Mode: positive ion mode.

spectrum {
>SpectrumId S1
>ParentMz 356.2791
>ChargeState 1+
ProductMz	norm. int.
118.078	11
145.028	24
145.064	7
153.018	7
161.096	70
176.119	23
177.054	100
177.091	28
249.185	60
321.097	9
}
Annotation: Best ion formula, uncertain: C20H38NO4+. This scan alone may not settle the call. Retention 477 s.

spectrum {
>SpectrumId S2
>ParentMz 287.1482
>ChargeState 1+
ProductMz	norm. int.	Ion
69.070	18	C5H9+
107.049	32	C7H7O+
111.117	14	C8H15+
119.085	8	C9H11+
135.080	21	C9H11O+
163.075	50
167.070	100	C9H11O3+
181.049	10
195.101	40	C11H15O3+ loss of C3H8O3
213.111	14	C11H17O4+ loss of C3H6O2
}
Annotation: Ion C14H23O6+, likely [M+H]+ of C14H22O6; structure open. Estimated probability 0.86. Retention 482 s.
Possible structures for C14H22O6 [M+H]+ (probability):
- COc1cc(CCCO)cc(OC)c1OC(CO)CO: 0.22
- not listed: 0.78

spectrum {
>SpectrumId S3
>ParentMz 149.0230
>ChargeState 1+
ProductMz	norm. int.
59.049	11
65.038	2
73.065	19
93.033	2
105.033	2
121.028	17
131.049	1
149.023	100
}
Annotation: Composition C8H5O3+; not identified further. May be an in-source fragment. Retention 479 s.

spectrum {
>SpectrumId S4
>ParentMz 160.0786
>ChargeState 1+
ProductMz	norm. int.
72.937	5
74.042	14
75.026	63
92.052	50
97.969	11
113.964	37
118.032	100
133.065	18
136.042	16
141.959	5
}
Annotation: Precursor loses C3H6 to 118.032. Candidate ion formulas, none certain: C7H14NOS+, score 0.55. Under C7H14NOS+: main product ions: 118.032 C4H8NOS+, 92.052 C3H10NS+, 75.026 C3H7S+. Retention 484 s.

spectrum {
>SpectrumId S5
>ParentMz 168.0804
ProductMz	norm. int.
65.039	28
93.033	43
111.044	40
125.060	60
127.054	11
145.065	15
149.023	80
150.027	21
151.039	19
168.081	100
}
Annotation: Low-mass fragments fit 127.054 C10H7+, 65.039 C5H5+. Retention 472 s.

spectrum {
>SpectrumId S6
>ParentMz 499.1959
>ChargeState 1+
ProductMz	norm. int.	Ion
137.059	100	C8H9O2+
149.060	4	C9H9O2+
153.018	13	C7H5O4+
211.075	6	C14H11O2+
221.059	6	C15H9O2+
271.096	42	C16H15O4+
}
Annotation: Best ion formula, uncertain: C27H31O9+. This ion alone may not settle the call. Estimated probability 0.84. Retention 484 s.

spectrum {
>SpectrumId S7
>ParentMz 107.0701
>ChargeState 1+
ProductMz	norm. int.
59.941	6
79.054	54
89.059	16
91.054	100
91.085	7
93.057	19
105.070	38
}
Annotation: Composition C4H11O3+; not identified further. Much of the strong signal is not assigned to this ion. Retention 487 s.

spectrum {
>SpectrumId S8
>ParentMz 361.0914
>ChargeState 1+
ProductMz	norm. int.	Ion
137.060	26	C8H9O2+
145.065	12	C10H9O+
153.018	11	C7H5O4+
163.076	46	C10H11O2+
167.070	100	C9H11O3+
181.049	14	C9H9O4+
191.069	11	C11H11O3+
192.078	14	C11H12O3+•
207.029	54	C10H7O5+
320.363	11
}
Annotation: Ion C18H17O8+, likely [M+H]+ of C18H16O8; structure open. Estimated probability 0.81. Retention 484 s.

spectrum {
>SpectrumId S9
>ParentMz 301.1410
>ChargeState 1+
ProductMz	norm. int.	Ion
137.059	31	C8H9O2+
145.065	100	C10H9O+
153.017	44	C7H5O4+
181.065	33	C13H9O+
209.060	21
213.092	34	C14H13O2+ loss of C2H9NaO2
237.055	23
241.087	33
283.060	34
301.141	25	precursor
}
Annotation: Best ion formula, uncertain: C16H22NaO4+. Estimated probability 0.54. Retention 473 s.

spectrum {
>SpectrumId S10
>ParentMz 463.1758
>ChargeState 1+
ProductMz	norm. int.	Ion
73.047	15
137.060	100	C8H9O2+
145.065	39	C10H9O+
151.039	29	C8H7O3+
153.018	25	C7H5O4+
161.060	8	C10H9O2+
167.069	5	C9H11O3+
181.049	34	C9H9O4+
215.070	8	C13H11O3+
297.111	45	C18H17O4+
}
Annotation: Best ion formula, uncertain: C27H27O7+. This ion alone may not settle the call. Estimated probability 0.55. Retention 474 s.

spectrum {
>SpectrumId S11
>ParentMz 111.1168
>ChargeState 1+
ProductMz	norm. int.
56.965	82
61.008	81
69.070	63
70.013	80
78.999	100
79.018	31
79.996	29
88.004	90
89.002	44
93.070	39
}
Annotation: Best ion formula, uncertain: C8H15+. May be an in-source fragment. Much of the strong signal is not assigned to this ion. Retention 477 s.

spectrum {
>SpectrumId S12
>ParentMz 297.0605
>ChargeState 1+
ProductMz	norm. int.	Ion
81.033	14	C5H5O+
97.028	5	C5H5O2+
127.039	8	C6H7O3+
149.023	13	C8H5O3+
153.018	100	C7H5O4+
233.044	5	C12H9O5+ loss of CH2O2 + H2O
233.081	5
265.086	5
}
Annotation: Best ion formula, uncertain: C13H13O8+. Estimated probability 0.85. Retention 486 s.

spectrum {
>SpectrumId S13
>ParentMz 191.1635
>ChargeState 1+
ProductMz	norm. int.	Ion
57.070	18	C4H9+
59.049	100	C3H7O+
73.065	12	C4H9O+
101.060	15	C5H9O2+ loss of C5H14O
105.963	14
113.964	7
117.070	9
145.065	9
149.023	24
150.027	8
}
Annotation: Ion C10H23O3+, likely [M+H]+ of C10H22O3; structure open. Class: Organooxygen compounds. Estimated probability 0.90. Retention 474 s.
Possible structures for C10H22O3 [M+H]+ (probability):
- 1-(1-butoxypropan-2-yloxy)propan-2-ol, CCCCOCC(C)OCC(C)O: 0.20
- 2-(2-butoxypropoxy)propan-1-ol, CCCCOC(C)COC(C)CO: 0.04
- not listed: 0.76

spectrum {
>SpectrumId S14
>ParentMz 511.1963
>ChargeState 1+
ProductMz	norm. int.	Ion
127.039	8	C6H7O3+
137.060	34	C8H9O2+
145.065	17	C10H9O+
153.018	100	C7H5O4+
167.070	68	C9H11O3+
171.028	14	C7H7O5+
265.086	13	C17H13O3+
297.061	8
297.112	20	C18H17O4+
349.107	8	C21H17O5+
}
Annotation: Best ion formula, uncertain: C28H31O9+. Estimated probability 0.88. Retention 483 s.

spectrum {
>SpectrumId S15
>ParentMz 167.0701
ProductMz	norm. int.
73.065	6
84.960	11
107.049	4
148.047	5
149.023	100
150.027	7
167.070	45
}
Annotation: Composition C9H11O3+; not identified further. May be an in-source fragment. Much of the strong signal is not assigned to this ion. Retention 476 s.

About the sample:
The study covers: Aspergillaceae sp., Meruliaceae sp.
Mass spectrometer: Q Exactive Plus
Preparation in this study: Swabs extracted in ethanol, dried and reconstituted in 5% acetonitrile/water with 0.1% formic acid; wood shavings (20 mg) extracted in 50/50 methanol/water overnight; reversed-phase LC-MS/MS on Q Exactive Plus.
This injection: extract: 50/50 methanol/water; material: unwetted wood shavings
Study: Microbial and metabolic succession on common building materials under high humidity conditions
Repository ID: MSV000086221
